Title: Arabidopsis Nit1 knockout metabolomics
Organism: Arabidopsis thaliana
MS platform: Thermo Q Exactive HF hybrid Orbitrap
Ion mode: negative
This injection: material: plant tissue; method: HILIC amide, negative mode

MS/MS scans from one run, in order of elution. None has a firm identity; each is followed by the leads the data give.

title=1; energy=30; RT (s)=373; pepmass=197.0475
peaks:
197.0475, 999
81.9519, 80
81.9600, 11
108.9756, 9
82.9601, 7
Reads as inorganic or metal-containing ion.

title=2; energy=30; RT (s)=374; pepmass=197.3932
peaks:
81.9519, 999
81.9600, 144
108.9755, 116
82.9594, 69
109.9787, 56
Reads as inorganic or metal-containing ion. The spectrum may be mixed.

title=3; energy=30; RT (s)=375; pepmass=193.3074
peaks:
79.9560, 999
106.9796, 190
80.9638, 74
Reads as inorganic or metal-containing ion.

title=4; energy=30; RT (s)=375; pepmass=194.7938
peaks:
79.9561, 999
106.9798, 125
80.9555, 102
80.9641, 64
Reads as inorganic or metal-containing ion. The spectrum may be mixed.

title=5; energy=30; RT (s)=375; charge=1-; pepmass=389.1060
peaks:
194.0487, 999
Ion formula probably C12H25N2O8S2-.
Peak assignments: 194.0487 = C6H12NO4S-

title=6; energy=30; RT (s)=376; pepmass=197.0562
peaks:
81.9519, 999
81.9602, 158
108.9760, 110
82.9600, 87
Reads as inorganic or metal-containing ion. The spectrum may be mixed.

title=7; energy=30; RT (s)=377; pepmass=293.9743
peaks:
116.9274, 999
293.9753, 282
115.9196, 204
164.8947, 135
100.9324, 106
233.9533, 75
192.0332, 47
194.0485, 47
Reads as inorganic or metal-containing ion.

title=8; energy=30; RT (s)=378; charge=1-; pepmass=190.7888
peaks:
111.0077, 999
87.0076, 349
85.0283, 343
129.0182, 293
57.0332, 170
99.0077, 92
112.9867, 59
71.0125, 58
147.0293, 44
Unassigned.

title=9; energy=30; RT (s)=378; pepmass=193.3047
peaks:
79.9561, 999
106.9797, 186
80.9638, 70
Reads as inorganic or metal-containing ion.

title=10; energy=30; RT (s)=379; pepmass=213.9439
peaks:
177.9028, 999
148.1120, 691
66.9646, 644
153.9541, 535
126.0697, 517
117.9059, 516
Reads as inorganic or metal-containing ion.

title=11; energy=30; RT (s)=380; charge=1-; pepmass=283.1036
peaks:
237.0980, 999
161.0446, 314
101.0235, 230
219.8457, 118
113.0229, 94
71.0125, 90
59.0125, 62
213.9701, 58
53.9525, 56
The ion is C10H19O9-.

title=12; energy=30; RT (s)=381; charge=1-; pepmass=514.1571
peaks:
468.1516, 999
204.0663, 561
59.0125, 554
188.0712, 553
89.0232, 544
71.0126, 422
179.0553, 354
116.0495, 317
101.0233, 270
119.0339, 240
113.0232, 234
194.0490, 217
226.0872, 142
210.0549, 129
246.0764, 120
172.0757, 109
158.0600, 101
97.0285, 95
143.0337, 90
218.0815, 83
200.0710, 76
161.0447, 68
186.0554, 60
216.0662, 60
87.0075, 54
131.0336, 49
The ion is C22H28NO13-.
Peak assignments: 59.0125 = C2H3O2-; 71.0126 = C3H3O2-; 87.0075 = C3H3O3-; 89.0232 = C3H5O3-; 97.0285 = C5H5O2-; 101.0233 = C4H5O3-; 113.0232 = C5H5O3-; 116.0495 = C8H6N-; 119.0339 = C4H7O4-; 131.0336 = C5H7O4-; 143.0337 = C6H7O4-; 158.0600 = C10H8NO-; 161.0447 = C6H9O5-; 172.0757 = C11H10NO-; 179.0553 = C6H11O6-; 186.0554 = C11H8NO2-; 188.0712 = C11H10NO2-; 200.0710 = C12H10NO2-; 204.0663 = C11H10NO3-; 210.0549 = C13H8NO2-; 216.0662 = C12H10NO3-; 218.0815 = C12H12NO3-; 246.0764 = C13H12NO4-

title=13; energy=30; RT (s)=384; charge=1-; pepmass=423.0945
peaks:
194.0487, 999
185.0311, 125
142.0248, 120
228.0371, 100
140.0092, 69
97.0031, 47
Tentative formulas, best first: C13H20N4O10P- (96% of fragment height).

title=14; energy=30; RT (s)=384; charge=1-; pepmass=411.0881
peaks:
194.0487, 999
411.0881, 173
Ion formula probably C12H24N2NaO8S2-. This ion alone may not settle the call.
Peak assignments: 194.0487 = C6H12NO4S-; 411.0881 = C12H24N2NaO8S2- precursor

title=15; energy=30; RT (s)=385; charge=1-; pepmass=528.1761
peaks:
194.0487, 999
Ion formula probably C23H30NO13-. This ion alone may not settle the call. Some main peaks are unassigned, so the spectrum may be mixed.

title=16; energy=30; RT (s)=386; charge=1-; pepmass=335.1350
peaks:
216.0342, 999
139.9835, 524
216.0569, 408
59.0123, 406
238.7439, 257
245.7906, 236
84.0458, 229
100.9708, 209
Ion formula probably C14H23O9-. This scan alone may not settle the call. Some main peaks are unassigned, so the spectrum may be mixed.

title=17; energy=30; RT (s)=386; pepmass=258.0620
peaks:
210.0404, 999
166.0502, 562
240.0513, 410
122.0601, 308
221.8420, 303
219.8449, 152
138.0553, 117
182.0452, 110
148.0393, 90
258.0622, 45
Ion formula probably C10H12NO7-.
Peak assignments: 122.0601 = C7H8NO-; 138.0553 = C7H8NO2-; 148.0393 = C8H6NO2-; 166.0502 = C8H8NO3- (C2H4O4 lost); 182.0452 = C8H8NO4- (C2H4O3 lost); 210.0404 = C9H8NO5- (CH4O2 lost); 258.0622 = C10H12NO7- precursor

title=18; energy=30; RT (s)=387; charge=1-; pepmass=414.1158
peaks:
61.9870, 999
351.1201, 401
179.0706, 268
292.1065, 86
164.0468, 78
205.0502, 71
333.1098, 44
Not annotated.

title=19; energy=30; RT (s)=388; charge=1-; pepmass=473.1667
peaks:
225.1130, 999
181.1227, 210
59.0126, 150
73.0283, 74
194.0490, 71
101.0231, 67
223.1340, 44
Ion formula probably C21H29O12-. This ion alone may not settle the call.
